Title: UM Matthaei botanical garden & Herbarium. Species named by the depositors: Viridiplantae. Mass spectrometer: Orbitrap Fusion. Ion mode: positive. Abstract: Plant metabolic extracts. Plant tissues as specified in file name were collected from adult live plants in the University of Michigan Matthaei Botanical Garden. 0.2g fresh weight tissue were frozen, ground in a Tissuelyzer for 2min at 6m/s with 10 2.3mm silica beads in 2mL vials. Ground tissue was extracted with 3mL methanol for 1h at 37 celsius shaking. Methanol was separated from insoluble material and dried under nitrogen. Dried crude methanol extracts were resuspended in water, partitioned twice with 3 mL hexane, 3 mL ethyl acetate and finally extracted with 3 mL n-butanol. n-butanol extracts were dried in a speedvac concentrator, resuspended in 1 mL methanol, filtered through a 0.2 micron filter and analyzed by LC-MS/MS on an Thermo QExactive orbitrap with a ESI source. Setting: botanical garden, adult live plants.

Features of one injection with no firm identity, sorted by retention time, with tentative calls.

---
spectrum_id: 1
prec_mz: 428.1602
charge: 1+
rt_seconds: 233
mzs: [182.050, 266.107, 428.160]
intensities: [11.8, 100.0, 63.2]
ann: ["C6H8N5S+", "C11H16N5OS+ (loss of C6H10O5)", "precursor"]
-> C17H26N5O6S+; most likely C17H25N5O6S as [M+H]+. No structure assigned. (p = 0.79).
Possible structures for C17H25N5O6S [M+H]+ (probability): 0.11 CSc1nc(NCC=C(C)COC2OC(CO)C(O)C(O)C2O)c2[nH]cnc2n1 (in silico); 0.89 other

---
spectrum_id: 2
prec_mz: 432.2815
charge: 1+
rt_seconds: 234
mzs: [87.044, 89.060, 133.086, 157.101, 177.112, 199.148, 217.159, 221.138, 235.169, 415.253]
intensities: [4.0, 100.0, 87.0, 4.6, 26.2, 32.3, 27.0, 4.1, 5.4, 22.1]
ann: ["C4H7O2+", "C4H9O2+ from *CCOCCO", "C6H13O3+ from *CCOCCOCCO", "C12H13+", "C8H17O4+ from *CCOCCOCCOCCO", "C15H19+", "C15H21O+", null, "C15H23O2+ (loss of C3H19NO8)", "C18H39O10+ (loss of NH3)"]
-> Likely Nonaethylene glycol, OCCOCCOCCOCCOCCOCCOCCOCCOCCO (C18H38O10, [M+NH4]+). Class: Organooxygen compounds. (p = 0.85).
Possible structures for C18H38O10 [M+NH4]+ (probability): 0.85 Nonaethylene glycol, OCCOCCOCCOCCOCCOCCOCCOCCOCCO; 0.15 other

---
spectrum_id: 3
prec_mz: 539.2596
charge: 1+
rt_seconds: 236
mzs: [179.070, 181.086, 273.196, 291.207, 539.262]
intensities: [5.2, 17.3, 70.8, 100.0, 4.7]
ann: ["C10H11O3+", "C10H13O3+", "C17H25N2O+", "C17H27N2O2+", "precursor"]
-> Tentative composition C26H39N2O10+. This ion alone may not settle the call. (p = 0.74)

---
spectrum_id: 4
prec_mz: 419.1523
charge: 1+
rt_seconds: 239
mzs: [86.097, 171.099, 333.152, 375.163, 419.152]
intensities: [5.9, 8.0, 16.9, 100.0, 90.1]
ann: [null, "C7H16NaO3+", "C13H26NaO8+ (loss of C3H2O3)", "C15H28NaO9+ (loss of CO2)", "precursor"]
-> C16H28NaO11+; most likely C16H28O11 as [M+Na]+. No structure assigned. (p = 0.84)

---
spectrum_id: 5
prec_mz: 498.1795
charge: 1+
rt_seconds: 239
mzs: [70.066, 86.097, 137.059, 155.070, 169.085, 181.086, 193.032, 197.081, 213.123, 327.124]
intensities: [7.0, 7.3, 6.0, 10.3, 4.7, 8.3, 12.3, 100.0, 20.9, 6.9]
ann: ["C4H8N+", "C5H12N+", "C8H9O2+", "C8H11O3+", "C9H13O3+", "C10H13O3+", "C10H9O2S+", "C10H13O4+", null, "C19H19O5+ (loss of C4H13NO4S)"]
-> Tentative composition C23H32NO9S+. This ion alone may not settle the call. (p = 0.68)

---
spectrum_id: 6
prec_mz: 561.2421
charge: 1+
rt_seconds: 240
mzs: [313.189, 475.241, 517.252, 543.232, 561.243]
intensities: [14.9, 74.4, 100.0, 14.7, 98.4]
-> Precursor loses H2O to 543.232, CO2 to 517.252, C3H2O3 to 475.241. Ranked ion formulas (unconfirmed): C32H37N2O5S+ (84% of fragment height). If right, neutral C32H36N2O5S, [M+H]+. If C32H37N2O5S+: main product ions: 543.232 C32H35N2O4S+, 517.252 C31H37N2O3S+, 475.241 C29H35N2O2S+.

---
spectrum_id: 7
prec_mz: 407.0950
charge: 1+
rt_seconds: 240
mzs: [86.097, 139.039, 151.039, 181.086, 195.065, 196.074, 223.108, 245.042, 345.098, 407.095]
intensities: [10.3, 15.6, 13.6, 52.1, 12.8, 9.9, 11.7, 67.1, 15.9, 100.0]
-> Precursor loses C6H10O5 to 245.042. Small ions: 139.039 C7H7O3+, 86.097 C5H12N+.

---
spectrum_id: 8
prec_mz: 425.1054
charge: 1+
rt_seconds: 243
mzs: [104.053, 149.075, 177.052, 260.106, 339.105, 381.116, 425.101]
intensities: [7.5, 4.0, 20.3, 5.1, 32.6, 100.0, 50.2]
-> Precursor loses CO2 to 381.116, C3H2O3 to 339.105.

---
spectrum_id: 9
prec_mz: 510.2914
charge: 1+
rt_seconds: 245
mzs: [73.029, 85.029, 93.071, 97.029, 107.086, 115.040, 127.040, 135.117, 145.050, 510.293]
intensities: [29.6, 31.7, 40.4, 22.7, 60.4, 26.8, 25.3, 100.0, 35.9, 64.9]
ann: ["C3H5O2+", "C4H5O2+", "C7H9+", "C5H5O2+", "C8H11+", "C5H7O3+", "C6H7O3+", "C10H15+", "C6H9O4+", "precursor"]
-> The ion is C23H44NO11+. Class: Fatty Acyls. A better scan would help confirm this. (p = 0.97)

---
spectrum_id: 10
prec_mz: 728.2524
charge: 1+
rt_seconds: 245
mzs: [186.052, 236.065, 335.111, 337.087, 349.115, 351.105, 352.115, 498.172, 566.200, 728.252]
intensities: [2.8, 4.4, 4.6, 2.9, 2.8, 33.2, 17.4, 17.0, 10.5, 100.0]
ann: ["C9H9NNaO2+", "C10H13NaO5+•", "C15H20NaO7+", "C23H13O3+", null, "C15H20NaO8+", "C18H19NNaO5+", null, "C28H33NNaO10+ (loss of C6H10O5)", "precursor"]
-> Tentative composition C34H43NNaO15+. This ion alone may not settle the call. (p = 0.79)

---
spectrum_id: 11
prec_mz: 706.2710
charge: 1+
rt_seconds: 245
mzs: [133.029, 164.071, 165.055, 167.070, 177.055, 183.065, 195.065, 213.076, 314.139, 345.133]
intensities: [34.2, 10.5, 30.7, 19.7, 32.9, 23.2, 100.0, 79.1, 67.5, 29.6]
ann: ["C8H5O2+", "C9H10NO2+", "C9H9O3+", "C9H11O3+", "C10H9O3+", "C9H11O4+", "C10H11O4+", "C10H13O5+", "C18H20NO4+", "C19H21O6+"]
-> Tentative composition C34H44NO15+. (p = 0.81)

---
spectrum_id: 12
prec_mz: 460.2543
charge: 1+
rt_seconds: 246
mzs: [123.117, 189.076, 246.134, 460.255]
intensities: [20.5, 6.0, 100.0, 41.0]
ann: ["C9H15+", "C8H13O5+", "C11H20NO5+", "precursor"]
-> Tentative composition C22H38NO9+. A better scan would help confirm this. (p = 0.73)

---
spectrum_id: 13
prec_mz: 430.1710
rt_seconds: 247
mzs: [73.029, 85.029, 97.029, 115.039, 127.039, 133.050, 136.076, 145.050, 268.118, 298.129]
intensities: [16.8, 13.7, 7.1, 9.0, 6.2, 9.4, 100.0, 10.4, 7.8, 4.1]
ann: ["C3H5O2+", "C4H5O2+", "C5H5O2+", "C5H7O3+", "C6H7O3+", "C5H9O4+", "C8H10NO+", "C6H9O4+", "C13H18NO5+ (loss of C6H10O5)", "C14H20NO6+ (loss of C5H8O4)"]
-> C19H28NO10+; most likely C19H27NO10 as [M+H]+. No structure assigned. (p = 0.71)

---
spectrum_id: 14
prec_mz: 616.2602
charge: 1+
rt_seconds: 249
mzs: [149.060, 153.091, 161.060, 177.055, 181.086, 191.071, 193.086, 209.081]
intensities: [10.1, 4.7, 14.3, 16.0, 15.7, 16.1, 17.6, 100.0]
ann: ["C9H9O2+", "C9H13O2+", "C10H9O2+", "C10H9O3+", "C10H13O3+", "C11H11O3+", "C11H13O3+", "C11H13O4+"]
-> Tentatively COc1cc(C=CCO)cc(OC)c1OC(CO)C(O)c1cc(OC)c(OC2OC(CO)C(O)C(O)C2O)c(OC)c1 or a related isomer (C28H38O14, [M+NH4]+). Class: Lignan glycosides. (p = 0.52).
Possible structures for C28H38O14 [M+NH4]+ (probability): 0.11 COc1cc(C=CCO)cc(OC)c1OC(CO)C(O)c1cc(OC)c(OC2OC(CO)C(O)C(O)C2O)c(OC)c1; 0.09 COc1cc(C(O)C(COC2OC(CO)C(O)C(O)C2O)Oc2c(OC)cc(C=CCO)cc2OC)cc(OC)c1O; 0.04 COc1cc(C(O)C(CO)Oc2c(OC)cc(C=CCOC3OC(CO)C(O)C(O)C3O)cc2OC)cc(OC)c1O; 0.03 COc1cc(C(O)C(COC2C(O)OC(CO)C(O)C2O)Oc2c(OC)cc(C=CCO)cc2OC)cc(OC)c1O; 0.73 other

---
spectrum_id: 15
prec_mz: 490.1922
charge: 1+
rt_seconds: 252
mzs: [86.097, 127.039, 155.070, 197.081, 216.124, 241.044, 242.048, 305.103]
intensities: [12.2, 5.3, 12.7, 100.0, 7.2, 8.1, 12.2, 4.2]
ann: ["C5H12N+", "C6H7O3+", "C8H11O3+", "C10H13O4+", "C10H18NO4+", null, null, null]
-> Tentative composition C21H32NO12+. (p = 0.78)

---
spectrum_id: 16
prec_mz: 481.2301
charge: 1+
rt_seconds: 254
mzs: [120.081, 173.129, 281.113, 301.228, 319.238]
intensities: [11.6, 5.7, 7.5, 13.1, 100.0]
ann: ["C8H10N+", "C8H17N2O2+", "C13H17N2O5+", "C19H29N2O+ (loss of C3H4N2O7)", "C19H31N2O2+ (loss of C3H2N2O6)"]
-> C22H33N4O8+; most likely C22H32N4O8 as [M+H]+. No structure assigned. A better scan would help confirm this. (p = 0.77).
Possible structures for C22H32N4O8 [M+H]+ (probability): 0.11 CC(C)CC(NC(=O)C(N)CO)C(=O)NC(Cc1ccccc1)C(=O)NC(CC(=O)O)C(=O)O (in silico); 0.04 CCC(C)C(NC(=O)C(N)CO)C(=O)NC(Cc1ccccc1)C(=O)NC(CC(=O)O)C(=O)O (in silico); 0.85 other

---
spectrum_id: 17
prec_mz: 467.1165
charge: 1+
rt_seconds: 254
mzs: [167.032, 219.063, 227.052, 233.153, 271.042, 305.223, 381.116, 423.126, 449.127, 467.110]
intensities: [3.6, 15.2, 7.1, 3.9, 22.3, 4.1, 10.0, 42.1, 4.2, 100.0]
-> Precursor loses CO2 to 423.126, C3H2O3 to 381.116. Ranked ion formulas (unconfirmed): C19H24NaO12+ (75% of fragment height).

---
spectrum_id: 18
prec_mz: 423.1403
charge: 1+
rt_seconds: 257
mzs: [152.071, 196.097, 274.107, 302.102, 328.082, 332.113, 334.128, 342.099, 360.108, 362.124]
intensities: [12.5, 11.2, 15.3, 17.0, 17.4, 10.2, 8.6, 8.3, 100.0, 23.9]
ann: ["C8H10NO2+", "C10H14NO3+", "C15H16NO4+ (loss of C4H7NO5)", "C16H16NO5+ (loss of C3H7NO4)", "C17H14NO6+ (loss of C2H9NO3)", "C17H18NO6+ (loss of C2H5NO3)", "C17H20NO6+ (loss of C2H3NO3)", "C18H16NO6+ (loss of CH7NO3)", "C18H18NO7+ (loss of CH5NO2)", "C18H20NO7+ (loss of CH3NO2)"]
-> Tentative composition C19H23N2O9+. (p = 0.63)

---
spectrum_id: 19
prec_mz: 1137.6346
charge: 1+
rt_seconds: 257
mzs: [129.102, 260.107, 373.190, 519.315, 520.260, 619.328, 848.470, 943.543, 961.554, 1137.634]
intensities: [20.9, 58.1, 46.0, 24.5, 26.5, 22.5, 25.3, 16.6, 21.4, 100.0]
ann: ["C6H13N2O+", null, null, null, null, null, null, null, null, "precursor"]
-> Tentatively CCC(C)C(NC(=O)C(CCC(N)=O)NC(=O)C(N)CCSC)C(=O)NC(Cc1ccccc1)C(=O)NC(C(=O)NC(CCCCN)C(=O)NC(C(=O)NC(CC(C)C)C(=O)NC(C(=O)NCC(=O)O)C(C)O)C(C)O)C(C)C or a related isomer (C52H88N12O14S, [M+H]+). (p = 0.51)

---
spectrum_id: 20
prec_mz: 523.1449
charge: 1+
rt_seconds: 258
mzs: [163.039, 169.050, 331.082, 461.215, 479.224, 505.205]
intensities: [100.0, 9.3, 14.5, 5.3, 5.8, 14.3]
ann: ["C9H7O3+", "C8H9O4+", "C17H15O7+ (loss of C7H12O6)", null, null, null]
-> Tentative composition C24H27O13+. (p = 0.57)

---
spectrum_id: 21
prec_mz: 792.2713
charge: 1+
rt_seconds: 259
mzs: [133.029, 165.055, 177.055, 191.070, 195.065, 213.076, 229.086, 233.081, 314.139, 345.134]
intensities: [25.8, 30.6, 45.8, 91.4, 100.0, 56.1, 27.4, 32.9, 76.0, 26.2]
ann: ["C8H5O2+", "C9H9O3+", "C10H9O3+", "C11H11O3+", "C10H11O4+", "C10H13O5+", "C14H13O3+", "C13H13O4+", "C18H20NO4+", "C19H21O6+"]
-> Tentative composition C37H46NO18+. (p = 0.81)

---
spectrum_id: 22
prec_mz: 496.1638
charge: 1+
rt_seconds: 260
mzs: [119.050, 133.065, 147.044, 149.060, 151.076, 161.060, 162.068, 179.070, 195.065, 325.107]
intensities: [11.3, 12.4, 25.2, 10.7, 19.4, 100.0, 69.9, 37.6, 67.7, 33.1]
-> Ranked ion formulas (unconfirmed): C23H30NO9S+ (100% of fragment height). If C23H30NO9S+: fragment formulas: 325.107 C19H17O5+, 195.065 C10H11O4+, 179.070 C10H11O3+, 161.060 C10H9O2+, 151.076 C9H11O2+, 149.060 C9H9O2+, 147.044 C9H7O2+, 133.065 C9H9O+, 119.050 C8H7O+.

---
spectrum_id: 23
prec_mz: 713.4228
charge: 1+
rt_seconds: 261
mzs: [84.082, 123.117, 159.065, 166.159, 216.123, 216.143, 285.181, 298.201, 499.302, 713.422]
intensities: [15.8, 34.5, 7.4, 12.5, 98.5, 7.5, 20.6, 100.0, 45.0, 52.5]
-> Small ions: 166.159 C11H20N+, 159.065 C7H11O4+, 123.117 C9H15+.

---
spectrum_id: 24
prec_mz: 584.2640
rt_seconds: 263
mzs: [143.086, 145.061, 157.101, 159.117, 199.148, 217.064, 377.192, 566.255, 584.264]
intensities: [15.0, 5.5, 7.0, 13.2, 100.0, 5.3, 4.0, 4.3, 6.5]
ann: ["C11H11+", "C5H9N2O3+", "C12H13+", "C12H15+", "C15H19+", null, "C16H29N2O8+", "C27H40N3O8S+ (loss of H2O)", "precursor"]
-> Tentative composition C27H42N3O9S+. (p = 0.51)

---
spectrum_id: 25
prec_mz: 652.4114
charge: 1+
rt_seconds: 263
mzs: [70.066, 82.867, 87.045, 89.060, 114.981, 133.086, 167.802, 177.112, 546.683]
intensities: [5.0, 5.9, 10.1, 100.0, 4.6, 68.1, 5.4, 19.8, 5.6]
ann: [null, null, "C4H7O2+", "C4H9O2+ from *CCOCCO", null, "C6H13O3+ from *CCOCCOCCO", null, "C8H17O4+ from *CCOCCOCCOCCO", null]
-> Likely HO-PEG14-OH, OCCOCCOCCOCCOCCOCCOCCOCCOCCOCCOCCOCCOCCOCCO (C28H58O15, [M+NH4]+). Class: Organooxygen compounds. (p = 0.85).
Possible structures for C28H58O15 [M+NH4]+ (probability): 0.85 HO-PEG14-OH, OCCOCCOCCOCCOCCOCCOCCOCCOCCOCCOCCOCCOCCOCCO; 0.15 other

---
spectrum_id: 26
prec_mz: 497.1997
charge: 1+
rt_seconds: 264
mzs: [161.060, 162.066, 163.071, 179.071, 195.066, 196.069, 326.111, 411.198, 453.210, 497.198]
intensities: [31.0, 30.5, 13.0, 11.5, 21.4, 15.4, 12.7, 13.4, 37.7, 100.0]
ann: ["C10H9O2+", null, null, "C10H11O3+", "C10H11O4+", null, null, "C19H32NaO8+ (loss of C3H2O3)", "C21H34NaO9+ (loss of CO2)", "precursor"]
-> C22H34NaO11+; most likely C22H34O11 as [M+Na]+. No structure assigned. A better scan would help confirm this. (p = 0.88)

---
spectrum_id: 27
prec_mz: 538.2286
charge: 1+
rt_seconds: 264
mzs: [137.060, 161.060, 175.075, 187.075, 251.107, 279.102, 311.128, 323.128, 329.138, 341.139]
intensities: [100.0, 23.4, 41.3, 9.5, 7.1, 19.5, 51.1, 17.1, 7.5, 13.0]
ann: ["C8H9O2+", "C10H9O2+", "C11H11O2+", "C12H11O2+", "C17H15O2+", "C18H15O3+", "C19H19O4+", null, "C19H21O5+", "C20H21O5+ (loss of C6H15NO6)"]
-> Tentatively COc1cc(C2Oc3c(OC)cc(C=CCO)cc3C2COC2OC(CO)C(O)C(O)C2O)ccc1O or a related isomer (C26H32O11, [M+NH4]+). (p = 0.51).
Possible structures for C26H32O11 [M+NH4]+ (probability): 0.30 Dehydrodiconiferyl alcohol 4-O-beta-D-glucopyranoside, COc1cc(C2Oc3c(OC)cc(C=CCO)cc3C2CO)ccc1OC1OC(CO)C(O)C(O)C1O; 0.05 COc1cc(C2Oc3c(OC)cc(C=CCO)cc3C2COC2OC(CO)C(O)C(O)C2O)ccc1O; 0.05 COc1cc(C2Oc3c(OC)cc(C=CCOC4OC(CO)C(O)C(O)C4O)cc3C2CO)ccc1O; 0.60 other

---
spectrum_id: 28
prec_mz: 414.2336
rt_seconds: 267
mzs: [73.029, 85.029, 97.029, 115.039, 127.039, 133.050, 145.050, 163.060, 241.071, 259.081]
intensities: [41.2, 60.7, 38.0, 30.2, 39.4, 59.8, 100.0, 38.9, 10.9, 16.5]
ann: ["C3H5O2+", "C4H5O2+", "C5H5O2+", "C5H7O3+", "C6H7O3+", "C5H9O4+", "C6H9O4+", "C6H11O5+", null, null]
-> Tentatively hexyl 6-O-pentopyranosylhexopyranoside, CCCCCCOC1OC(COC2OCC(O)C(O)C2O)C(O)C(O)C1O or a related isomer (C17H32O10, [M+NH4]+). Class: Fatty Acyls. (p = 0.53).
Possible structures for C17H32O10 [M+NH4]+ (probability): 0.42 hexyl 6-O-pentopyranosylhexopyranoside, CCCCCCOC1OC(COC2OCC(O)C(O)C2O)C(O)C(O)C1O; 0.09 1-Hexanol arabinosylglucoside, CCCCCCOC1OC(COC2OC(CO)C(O)C2O)C(O)C(O)C1O; 0.49 other

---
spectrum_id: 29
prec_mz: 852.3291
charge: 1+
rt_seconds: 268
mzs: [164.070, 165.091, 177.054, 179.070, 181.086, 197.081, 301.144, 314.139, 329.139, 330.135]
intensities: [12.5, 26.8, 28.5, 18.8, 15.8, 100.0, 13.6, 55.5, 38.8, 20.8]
ann: ["C9H10NO2+", "C10H13O2+", "C10H9O3+", "C10H11O3+", "C10H13O3+", "C10H13O4+", "C18H21O4+", "C18H20NO4+", "C19H21O5+", "C18H20NO5+"]
-> The ion is C40H54NO19+. A better scan would help confirm this. (p = 0.93)

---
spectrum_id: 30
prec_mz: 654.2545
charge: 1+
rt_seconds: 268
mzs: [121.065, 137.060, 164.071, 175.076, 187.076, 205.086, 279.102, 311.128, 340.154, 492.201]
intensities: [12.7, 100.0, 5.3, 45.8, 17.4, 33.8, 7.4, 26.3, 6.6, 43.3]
ann: ["C8H9O+", "C8H9O2+", "C9H10NO2+", "C11H11O2+", "C12H11O2+", "C12H13O3+", "C18H15O3+", "C19H19O4+", "C20H22NO4+", "C28H30NO7+ (loss of C6H10O5)"]
-> Tentative composition C34H40NO12+. (p = 0.75)

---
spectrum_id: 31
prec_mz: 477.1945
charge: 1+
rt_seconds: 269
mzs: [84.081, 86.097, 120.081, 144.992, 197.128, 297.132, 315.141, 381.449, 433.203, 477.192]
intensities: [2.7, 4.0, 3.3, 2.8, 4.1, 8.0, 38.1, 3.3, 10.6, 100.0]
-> Precursor loses C6H10O5 to 315.141, C6H12O6 to 297.132. Small ions: 120.081 C8H10N+, 86.097 C5H12N+, 84.081 C5H10N+.

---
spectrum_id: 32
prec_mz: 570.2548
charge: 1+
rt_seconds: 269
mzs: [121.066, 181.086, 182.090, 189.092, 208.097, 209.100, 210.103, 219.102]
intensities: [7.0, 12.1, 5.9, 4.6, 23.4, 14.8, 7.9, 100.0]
ann: ["C8H9O+", "C10H13O3+", null, "C12H13O2+", "C11H14NO3+", null, null, "C13H15O3+"]
-> Tentative composition C27H40NO12+. (p = 0.88)

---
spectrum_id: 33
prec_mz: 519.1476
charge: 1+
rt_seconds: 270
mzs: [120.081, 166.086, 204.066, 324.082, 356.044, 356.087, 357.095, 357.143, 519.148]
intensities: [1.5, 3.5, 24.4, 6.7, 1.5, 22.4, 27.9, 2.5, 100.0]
ann: [null, null, null, "C13H17NaO8+•", null, "C17H17NaO7+•", "C17H18NaO7+ (loss of C6H10O5)", null, "precursor"]
-> Tentative composition C23H28NaO12+. (p = 0.51)

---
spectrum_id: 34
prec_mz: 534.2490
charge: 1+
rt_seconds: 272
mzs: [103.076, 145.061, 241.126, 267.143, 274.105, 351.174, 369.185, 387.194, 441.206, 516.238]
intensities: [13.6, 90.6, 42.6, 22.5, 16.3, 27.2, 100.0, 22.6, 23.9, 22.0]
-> Small ions: 145.061 C5H9N2O3+.
